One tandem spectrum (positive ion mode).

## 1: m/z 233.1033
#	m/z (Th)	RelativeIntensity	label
1	233.1036	999	C11H13N4O2+ precursor
2	174.0553	693	C10H8NO2+ (CH5N3 lost)
3	60.0559	628
4	172.9927	215
5	205.0012	128
6	144.9977	107
7	72.0558	59
8	190.9857	59
9	130.9821	41
10	154.9820	23
11	176.9698	22
12	116.9663	20
13	205.1089	14
14	202.9860	13
15	159.1171	13
16	61.0109	12
17	219.0158	11
18	173.0962	10
ID: Best ion formula, uncertain: C11H13N4O2+. (p = 0.51). RT 422 s.

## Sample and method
Acquired on: Q Exactive HF
Study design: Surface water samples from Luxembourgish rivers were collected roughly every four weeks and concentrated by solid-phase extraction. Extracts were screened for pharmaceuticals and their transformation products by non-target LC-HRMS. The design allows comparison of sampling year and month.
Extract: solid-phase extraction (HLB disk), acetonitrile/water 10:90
Setting: river, Luxembourg monitoring
Material: river surface water
Method: LC-HRMS Q Exactive HF, positive mode
Study: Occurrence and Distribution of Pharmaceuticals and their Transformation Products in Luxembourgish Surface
